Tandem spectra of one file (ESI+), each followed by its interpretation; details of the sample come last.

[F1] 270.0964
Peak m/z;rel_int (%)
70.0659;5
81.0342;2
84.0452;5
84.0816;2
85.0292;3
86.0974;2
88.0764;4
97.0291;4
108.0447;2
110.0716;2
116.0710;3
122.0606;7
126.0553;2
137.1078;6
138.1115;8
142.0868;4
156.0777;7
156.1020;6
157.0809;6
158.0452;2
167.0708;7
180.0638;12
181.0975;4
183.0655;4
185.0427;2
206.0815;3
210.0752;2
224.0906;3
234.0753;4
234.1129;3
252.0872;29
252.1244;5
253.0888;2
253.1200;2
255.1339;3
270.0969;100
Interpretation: Ion formula probably C12H16NO6+. This ion alone may not settle the call. Confidence 0.83. RT 289 s.
Assigned peaks: 270.0969: precursor; 252.0872: C12H14NO5+; 206.0815: C11H12NO3+; 183.0655: C9H11O4+; 167.0708: C9H11O3+; 158.0452: C6H8NO4+; 156.1020: C8H14NO2+; 142.0868: C7H12NO2+; 126.0553: C6H8NO2+; 122.0606: C7H8NO+; 116.0710: C5H10NO2+; 108.0447: C6H6NO+; 97.0291: C5H5O2+; 88.0764: C4H10NO+; 86.0974: C5H12N+; 85.0292: C4H5O2+; 84.0816: C5H10N+; 84.0452: C4H6NO+; 81.0342: C5H5O+; 70.0659: C4H8N+

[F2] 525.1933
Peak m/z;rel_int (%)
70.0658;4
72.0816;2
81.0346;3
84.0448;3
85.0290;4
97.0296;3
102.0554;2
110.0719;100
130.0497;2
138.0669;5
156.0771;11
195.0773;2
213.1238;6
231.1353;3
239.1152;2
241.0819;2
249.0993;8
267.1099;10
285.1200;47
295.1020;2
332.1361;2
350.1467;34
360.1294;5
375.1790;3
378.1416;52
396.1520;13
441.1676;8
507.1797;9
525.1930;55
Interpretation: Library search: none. Candidate ion formulas, none certain: C21H29N6O10+ (90% of fragment height). Precursor loses C5H7NO3 to 396.1520. Small ions: 156.0771 C6H10N3O2+, 110.0719 C5H8N3+. RT 287 s.

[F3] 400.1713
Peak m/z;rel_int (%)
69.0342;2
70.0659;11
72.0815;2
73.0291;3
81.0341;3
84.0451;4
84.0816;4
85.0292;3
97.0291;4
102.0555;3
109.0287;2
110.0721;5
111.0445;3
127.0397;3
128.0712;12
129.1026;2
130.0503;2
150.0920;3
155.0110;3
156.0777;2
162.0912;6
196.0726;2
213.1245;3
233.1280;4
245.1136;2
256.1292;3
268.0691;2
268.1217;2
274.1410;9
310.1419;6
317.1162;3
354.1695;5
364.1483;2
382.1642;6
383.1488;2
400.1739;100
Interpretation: Ion formula probably C17H26N3O8+. Confidence 0.85. RT 290 s.
Assigned peaks: 400.1739: precursor; 310.1419: C14H20N3O5+; 274.1410: C11H20N3O5+; 268.1217: C16H16N2O2+•; 245.1136: C10H17N2O5+; 213.1245: C10H17N2O3+; 196.0726: C8H10N3O3+; 162.0912: C10H12NO+; 156.0777: C6H10N3O2+; 150.0920: C9H12NO+; 130.0503: C5H8NO3+; 129.1026: C6H13N2O+; 128.0712: C6H10NO2+; 127.0397: C6H7O3+; 111.0445: C6H7O2+; 110.0721: C5H8N3+; 109.0287: C6H5O2+; 102.0555: C4H8NO2+; 97.0291: C5H5O2+; 85.0292: C4H5O2+; 84.0816: C5H10N+; 84.0451: C4H6NO+; 81.0341: C5H5O+; 73.0291: C3H5O2+; 72.0815: C4H10N+; 70.0659: C4H8N+; 69.0342: C4H5O+

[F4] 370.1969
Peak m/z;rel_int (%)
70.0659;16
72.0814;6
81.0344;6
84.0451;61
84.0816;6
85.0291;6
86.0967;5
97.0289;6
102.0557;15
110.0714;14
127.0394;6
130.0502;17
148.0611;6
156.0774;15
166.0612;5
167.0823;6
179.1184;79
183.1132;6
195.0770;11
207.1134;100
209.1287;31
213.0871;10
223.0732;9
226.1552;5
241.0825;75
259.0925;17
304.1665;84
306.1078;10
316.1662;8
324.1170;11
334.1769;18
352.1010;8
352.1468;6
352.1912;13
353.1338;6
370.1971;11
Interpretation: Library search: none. Candidate ion formulas, none certain: C17H28N3O6+ (74% of fragment height). The first would be C17H27N3O6 as [M+H]+. Under C17H28N3O6+: fragment formulas: 334.1769 C17H24N3O4+, 316.1662 C17H22N3O3+, 304.1665 C16H22N3O3+, 241.0825 C10H13N2O5+, 226.1552 C11H20N3O2+, 223.0732 C10H11N2O4+, 213.0871 C9H13N2O4+, 209.1287 C11H17N2O2+, 207.1134 C11H15N2O2+, 195.0770 C9H11N2O3+, 183.1132 C9H15N2O2+, 179.1184 C10H15N2O+, 167.0823 C8H11N2O2+, 166.0612 C7H8N3O2+, 156.0774 C6H10N3O2+, 148.0611 C5H10NO4+, 130.0502 C5H8NO3+, 127.0394 C6H7O3+, 110.0714 C5H8N3+, 102.0557 C4H8NO2+, 97.0289 C5H5O2+, 86.0967 C5H12N+, 85.0291 C4H5O2+, 84.0816 C5H10N+, 84.0451 C4H6NO+, 81.0344 C5H5O+, 72.0814 C4H10N+, 70.0659 C4H8N+. Precursor loses 2 H2O to 334.1769. RT 290 s.

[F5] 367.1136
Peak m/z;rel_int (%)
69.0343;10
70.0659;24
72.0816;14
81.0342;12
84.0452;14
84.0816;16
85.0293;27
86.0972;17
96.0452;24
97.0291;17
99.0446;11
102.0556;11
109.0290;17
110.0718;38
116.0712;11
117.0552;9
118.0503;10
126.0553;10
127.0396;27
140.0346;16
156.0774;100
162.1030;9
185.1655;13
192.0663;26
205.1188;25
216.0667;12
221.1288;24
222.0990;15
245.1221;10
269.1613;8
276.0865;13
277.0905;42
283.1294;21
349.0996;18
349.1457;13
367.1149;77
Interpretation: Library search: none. No formula scored well. Small ions: 162.1030 C9H12N3+, 156.0774 C6H10N3O2+, 140.0346 C6H6NO3+, 127.0396 C6H7O3+, 126.0553 C6H8NO2+, 118.0503 C4H8NO3+, 117.0552 C5H9O3+, 116.0712 C5H10NO2+, 110.0718 C5H8N3+, 109.0290 C6H5O2+, 102.0556 C4H8NO2+, 99.0446 C5H7O2+, 97.0291 C5H5O2+, 96.0452 C5H6NO+, 86.0972 C5H12N+, 85.0293 C4H5O2+, 84.0816 C5H10N+, 84.0452 C4H6NO+, 81.0342 C5H5O+, 72.0816 C4H10N+, 70.0659 C4H8N+, 69.0343 C4H5O+. RT 288 s.

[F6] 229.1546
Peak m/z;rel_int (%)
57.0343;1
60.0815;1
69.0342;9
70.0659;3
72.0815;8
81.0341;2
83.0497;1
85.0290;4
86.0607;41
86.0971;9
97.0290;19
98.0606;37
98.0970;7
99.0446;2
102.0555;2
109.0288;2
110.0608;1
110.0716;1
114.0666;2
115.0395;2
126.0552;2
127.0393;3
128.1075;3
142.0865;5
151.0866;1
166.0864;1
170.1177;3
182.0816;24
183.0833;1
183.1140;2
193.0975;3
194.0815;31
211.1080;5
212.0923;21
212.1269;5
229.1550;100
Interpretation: Ion formula probably C11H21N2O3+. This scan alone may not settle the call. Confidence 0.80. RT 292 s.
Assigned peaks: 229.1550: precursor; 183.1140: C9H15N2O2+; 170.1177: C9H16NO2+; 142.0865: C7H12NO2+; 128.1075: C7H14NO+; 127.0393: C6H7O3+; 115.0395: C5H7O3+; 109.0288: C6H5O2+; 102.0555: C4H8NO2+; 99.0446: C5H7O2+; 98.0970: C6H12N+; 98.0606: C5H8NO+; 97.0290: C5H5O2+; 86.0971: C5H12N+; 86.0607: C4H8NO+; 85.0290: C4H5O2+; 81.0341: C5H5O+; 72.0815: C4H10N+; 70.0659: C4H8N+; 69.0342: C4H5O+

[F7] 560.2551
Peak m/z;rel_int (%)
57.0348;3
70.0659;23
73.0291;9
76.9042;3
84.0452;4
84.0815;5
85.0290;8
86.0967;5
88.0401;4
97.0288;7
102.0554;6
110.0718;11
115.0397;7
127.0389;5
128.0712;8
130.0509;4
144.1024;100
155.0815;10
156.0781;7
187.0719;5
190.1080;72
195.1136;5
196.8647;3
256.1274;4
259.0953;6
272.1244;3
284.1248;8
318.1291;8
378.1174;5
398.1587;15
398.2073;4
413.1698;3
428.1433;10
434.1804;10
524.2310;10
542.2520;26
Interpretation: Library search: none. No formula scored well. Small ions: 144.1024 C7H14NO2+, 128.0712 C6H10NO2+, 115.0397 C5H7O3+, 110.0718 C5H8N3+, 102.0554 C4H8NO2+, 97.0288 C5H5O2+, 85.0290 C4H5O2+, 73.0291 C3H5O2+, 70.0659 C4H8N+. RT 290 s.

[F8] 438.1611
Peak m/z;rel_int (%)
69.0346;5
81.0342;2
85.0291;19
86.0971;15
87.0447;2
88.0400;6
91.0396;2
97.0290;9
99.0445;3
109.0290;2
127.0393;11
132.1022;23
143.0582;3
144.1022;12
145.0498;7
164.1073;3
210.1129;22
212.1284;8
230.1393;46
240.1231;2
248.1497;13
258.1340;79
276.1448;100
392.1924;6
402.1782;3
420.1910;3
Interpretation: Ion formula probably C17H28NO12+. Confidence 0.72. RT 289 s.
Assigned peaks: 276.1448: C12H22NO6+; 258.1340: C12H20NO5+; 248.1497: C11H22NO5+; 230.1393: C11H20NO4+; 212.1284: C11H18NO3+; 210.1129: C11H16NO3+; 145.0498: C6H9O4+; 127.0393: C6H7O3+; 97.0290: C5H5O2+; 85.0291: C4H5O2+; 69.0346: C4H5O+

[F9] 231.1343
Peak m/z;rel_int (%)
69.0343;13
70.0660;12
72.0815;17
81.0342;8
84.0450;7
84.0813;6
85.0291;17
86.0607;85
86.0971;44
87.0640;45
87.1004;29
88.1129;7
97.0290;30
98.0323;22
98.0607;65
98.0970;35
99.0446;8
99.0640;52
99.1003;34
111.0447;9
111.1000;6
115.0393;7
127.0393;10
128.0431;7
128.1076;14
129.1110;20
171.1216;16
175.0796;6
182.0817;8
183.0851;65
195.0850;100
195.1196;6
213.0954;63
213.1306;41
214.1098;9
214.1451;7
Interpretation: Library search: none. No formula scored well. Small ions: 128.1076 C7H14NO+, 127.0393 C6H7O3+, 115.0393 C5H7O3+, 111.0447 C6H7O2+, 99.0446 C5H7O2+, 98.0970 C6H12N+, 98.0607 C5H8NO+, 97.0290 C5H5O2+, 88.1129 C5H14N+, 86.0971 C5H12N+, 86.0607 C4H8NO+, 85.0291 C4H5O2+, 84.0813 C5H10N+, 84.0450 C4H6NO+, 81.0342 C5H5O+, 72.0815 C4H10N+, 70.0660 C4H8N+, 69.0343 C4H5O+. RT 290 s.

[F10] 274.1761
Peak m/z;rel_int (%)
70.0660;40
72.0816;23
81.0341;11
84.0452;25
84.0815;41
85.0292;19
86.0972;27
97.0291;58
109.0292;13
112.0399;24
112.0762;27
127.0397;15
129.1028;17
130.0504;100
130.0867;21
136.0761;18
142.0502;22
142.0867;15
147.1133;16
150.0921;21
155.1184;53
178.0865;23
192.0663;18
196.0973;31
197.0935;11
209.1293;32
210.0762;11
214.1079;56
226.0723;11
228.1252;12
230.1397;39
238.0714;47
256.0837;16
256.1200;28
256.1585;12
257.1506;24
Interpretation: Likely formula C12H23N3O4 ([M+H]+, ion C12H24N3O4+). This scan alone may not settle the call. Confidence 0.80. RT 291 s.
Candidates for C12H23N3O4 [M+H]+, with the chance of each: Val-Val-Gly, CC(C)C(N)C(=O)NC(C(=O)NCC(=O)O)C(C)C 0.42; something else 0.58
Assigned peaks: 257.1506: C12H21N2O4+; 230.1397: C11H20NO4+; 214.1079: C10H16NO4+; 209.1293: C11H17N2O2+; 197.0935: C9H13N2O3+; 196.0973: C10H14NO3+; 178.0865: C10H12NO2+; 155.1184: C8H15N2O+; 150.0921: C9H12NO+; 147.1133: C6H15N2O2+; 142.0867: C7H12NO2+; 142.0502: C6H8NO3+; 136.0761: C8H10NO+; 130.0867: C6H12NO2+; 130.0504: C5H8NO3+; 129.1028: C6H13N2O+; 127.0397: C6H7O3+; 112.0762: C6H10NO+; 112.0399: C5H6NO2+; 109.0292: C6H5O2+; 97.0291: C5H5O2+; 86.0972: C5H12N+; 85.0292: C4H5O2+; 84.0815: C5H10N+; 84.0452: C4H6NO+; 81.0341: C5H5O+; 72.0816: C4H10N+; 70.0660: C4H8N+

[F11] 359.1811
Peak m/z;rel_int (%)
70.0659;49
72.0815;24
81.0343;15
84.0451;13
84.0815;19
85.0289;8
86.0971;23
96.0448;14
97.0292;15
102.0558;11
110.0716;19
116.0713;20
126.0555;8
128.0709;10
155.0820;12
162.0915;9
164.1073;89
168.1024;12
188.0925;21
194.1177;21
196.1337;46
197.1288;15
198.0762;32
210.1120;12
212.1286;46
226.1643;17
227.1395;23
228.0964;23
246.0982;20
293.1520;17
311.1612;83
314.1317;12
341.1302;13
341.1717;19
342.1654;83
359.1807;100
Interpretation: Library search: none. No formula scored well. Precursor loses H2O to 341.1717, C5H8O4 to 227.1395, C6H10O5 to 197.1288. Small ions: 164.1073 C10H14NO+, 155.0820 C7H11N2O2+, 128.0709 C6H10NO2+, 126.0555 C6H8NO2+, 116.0713 C5H10NO2+, 110.0716 C5H8N3+, 102.0558 C4H8NO2+, 97.0292 C5H5O2+, 96.0448 C5H6NO+, 86.0971 C5H12N+, 85.0289 C4H5O2+, 84.0815 C5H10N+, 84.0451 C4H6NO+, 81.0343 C5H5O+, 72.0815 C4H10N+, 70.0659 C4H8N+. RT 292 s.

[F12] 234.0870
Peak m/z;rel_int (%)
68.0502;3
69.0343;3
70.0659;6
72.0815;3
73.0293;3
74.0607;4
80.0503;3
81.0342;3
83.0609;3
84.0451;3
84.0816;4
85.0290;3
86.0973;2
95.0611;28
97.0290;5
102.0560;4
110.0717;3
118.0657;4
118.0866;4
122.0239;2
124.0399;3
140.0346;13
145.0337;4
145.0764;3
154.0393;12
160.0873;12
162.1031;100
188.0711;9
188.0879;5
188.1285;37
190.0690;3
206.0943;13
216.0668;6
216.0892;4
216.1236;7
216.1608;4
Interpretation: Composition C11H12N3O3+; not identified further. This scan alone may not settle the call. Confidence 0.95. RT 288 s.
Candidates for C11H11N3O3 [M+H]+, with the chance of each: O=Cc1cccn1C(Cc1cnc[nH]1)C(=O)O (in silico) 0.15; something else 0.85
Assigned peaks: 206.0943: C10H12N3O2+; 162.1031: C9H12N3+; 160.0873: C9H10N3+; 140.0346: C6H6NO3+; 102.0560: C4H8NO2+; 97.0290: C5H5O2+; 95.0611: C5H7N2+; 70.0659: C4H8N+

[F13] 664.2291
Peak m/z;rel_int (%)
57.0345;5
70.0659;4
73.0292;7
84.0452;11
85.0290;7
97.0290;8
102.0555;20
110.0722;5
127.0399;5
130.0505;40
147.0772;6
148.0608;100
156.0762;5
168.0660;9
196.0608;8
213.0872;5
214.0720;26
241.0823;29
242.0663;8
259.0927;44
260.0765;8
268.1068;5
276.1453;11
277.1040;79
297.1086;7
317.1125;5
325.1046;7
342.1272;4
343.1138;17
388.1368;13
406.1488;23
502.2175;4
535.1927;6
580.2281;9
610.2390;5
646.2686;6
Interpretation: Tentatively NC(CCC(=O)NC(CCC(=O)NC(CCC(=O)O)C(=O)NC(CCC(=O)NC(CCC(=O)O)C(=O)O)C(=O)O)C(=O)O)C(=O)O or a related isomer (C25H37N5O16, [M+H]+). Class: Carboxylic acids and derivatives. Confidence 0.52. RT 291 s.
Candidates for C25H37N5O16 [M+H]+, with the chance of each: gamma-Glu-gamma-Glu-gamma-Glu-gamma-Glu-Glu, NC(CCC(=O)NC(CCC(=O)NC(CCC(=O)NC(CCC(=O)NC(CCC(=O)O)C(=O)O)C(=O)O)C(=O)O)C(=O)O)C(=O)O 0.23; NC(CCC(=O)NC(CCC(=O)O)C(=O)NC(CCC(=O)NC(CCC(=O)NC(CCC(=O)O)C(=O)O)C(=O)O)C(=O)O)C(=O)O 0.06; NC(CCC(=O)NC(CCC(=O)NC(CCC(=O)O)C(=O)NC(CCC(=O)NC(CCC(=O)O)C(=O)O)C(=O)O)C(=O)O)C(=O)O 0.04; NC(CCC(=O)NC(CCC(=O)NC(CCC(=O)O)C(=O)NC(CCC(=O)O)C(=O)NC(CCC(=O)O)C(=O)O)C(=O)O)C(=O)O 0.04; something else 0.63
Assigned peaks: 502.2175: C20H32N5O10+; 388.1368: C15H22N3O9+; 343.1138: C12H17N5O7+•; 342.1272: C9H20N5O9+; 325.1046: C14H17N2O7+; 297.1086: C13H17N2O6+; 277.1040: C10H17N2O7+; 276.1453: C12H22NO6+; 259.0927: C8H13N5O5+•; 242.0663: C10H12NO6+; 241.0823: C10H13N2O5+; 214.0720: C9H12NO5+; 213.0872: C9H13N2O4+; 196.0608: C9H10NO4+; 168.0660: C8H10NO3+; 148.0608: C5H10NO4+; 147.0772: C5H11N2O3+; 130.0505: C5H8NO3+; 127.0399: C6H7O3+; 110.0722: C5H8N3+; 102.0555: C4H8NO2+; 97.0290: C5H5O2+; 85.0290: C4H5O2+; 84.0452: C4H6NO+; 73.0292: C3H5O2+; 57.0345: C3H5O+

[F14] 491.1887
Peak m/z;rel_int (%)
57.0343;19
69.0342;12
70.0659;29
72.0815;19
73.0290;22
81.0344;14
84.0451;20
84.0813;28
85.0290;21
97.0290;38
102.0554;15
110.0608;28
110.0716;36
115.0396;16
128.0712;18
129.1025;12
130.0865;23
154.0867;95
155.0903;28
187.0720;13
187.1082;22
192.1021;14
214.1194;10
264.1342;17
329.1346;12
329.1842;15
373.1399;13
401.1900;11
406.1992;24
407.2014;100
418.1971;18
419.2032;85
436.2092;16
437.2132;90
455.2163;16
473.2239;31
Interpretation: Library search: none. No formula scored well. Small ions: 154.0867 C8H12NO2+, 130.0865 C6H12NO2+, 129.1025 C6H13N2O+, 128.0712 C6H10NO2+, 115.0396 C5H7O3+, 110.0716 C5H8N3+, 110.0608 C6H8NO+, 102.0554 C4H8NO2+, 97.0290 C5H5O2+, 85.0290 C4H5O2+, 84.0813 C5H10N+, 84.0451 C4H6NO+, 81.0344 C5H5O+, 73.0290 C3H5O2+, 72.0815 C4H10N+, 70.0659 C4H8N+, 69.0342 C4H5O+. RT 290 s.

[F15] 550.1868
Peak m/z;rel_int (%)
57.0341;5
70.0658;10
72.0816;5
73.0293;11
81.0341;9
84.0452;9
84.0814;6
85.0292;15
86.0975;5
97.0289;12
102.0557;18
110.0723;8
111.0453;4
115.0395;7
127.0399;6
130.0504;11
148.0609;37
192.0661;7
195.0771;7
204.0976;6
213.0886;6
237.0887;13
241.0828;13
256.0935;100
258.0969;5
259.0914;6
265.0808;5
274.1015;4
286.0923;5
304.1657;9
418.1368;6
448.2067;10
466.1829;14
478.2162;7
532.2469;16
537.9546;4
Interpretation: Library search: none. No formula scored well. Small ions: 130.0504 C5H8NO3+, 127.0399 C6H7O3+, 115.0395 C5H7O3+, 102.0557 C4H8NO2+, 97.0289 C5H5O2+, 85.0292 C4H5O2+, 84.0814 C5H10N+, 84.0452 C4H6NO+, 81.0341 C5H5O+, 73.0293 C3H5O2+, 72.0816 C4H10N+, 70.0658 C4H8N+. RT 290 s.

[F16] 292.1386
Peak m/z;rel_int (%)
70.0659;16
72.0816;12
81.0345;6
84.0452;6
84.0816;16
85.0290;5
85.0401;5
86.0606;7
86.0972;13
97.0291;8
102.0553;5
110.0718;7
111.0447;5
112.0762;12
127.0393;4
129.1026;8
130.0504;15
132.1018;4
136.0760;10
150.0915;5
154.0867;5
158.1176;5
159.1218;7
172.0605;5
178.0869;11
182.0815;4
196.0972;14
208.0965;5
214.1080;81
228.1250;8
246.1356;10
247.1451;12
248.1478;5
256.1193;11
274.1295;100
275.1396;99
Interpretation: Likely formula C12H21NO7 ([M+H]+, ion C12H22NO7+). Confidence 0.71. RT 289 s.
Assigned peaks: 274.1295: C12H20NO6+; 256.1193: C12H18NO5+; 246.1356: C11H20NO5+; 228.1250: C11H18NO4+; 214.1080: C10H16NO4+; 196.0972: C10H14NO3+; 182.0815: C9H12NO3+; 178.0869: C10H12NO2+; 172.0605: C7H10NO4+; 158.1176: C8H16NO2+; 154.0867: C8H12NO2+; 150.0915: C9H12NO+; 136.0760: C8H10NO+; 132.1018: C6H14NO2+; 130.0504: C5H8NO3+; 127.0393: C6H7O3+; 112.0762: C6H10NO+; 111.0447: C6H7O2+; 102.0553: C4H8NO2+; 97.0291: C5H5O2+; 86.0972: C5H12N+; 86.0606: C4H8NO+; 85.0290: C4H5O2+; 84.0816: C5H10N+; 84.0452: C4H6NO+; 81.0345: C5H5O+; 72.0816: C4H10N+; 70.0659: C4H8N+

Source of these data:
Source given for the study: cereal vinegar sediment (food)
Instrument: Q Exactive HF-X
Preparation in this study: 100 mg sediment extracted with 80% methanol containing 2-chlorophenylalanine, bead grinding, ultrasonication, centrifugation, 0.22 um filtration. Vanquish UHPLC, HSS T3 column, Q Exactive HF-X, positive mode, DDA HCD.
Material: cereal vinegar sediment
Extract: 80% methanol
Method: positive mode, HSS T3, Q Exactive HF-X
Dataset: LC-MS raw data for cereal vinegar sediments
Keywords: cereal vinegar sediment, LC-MS
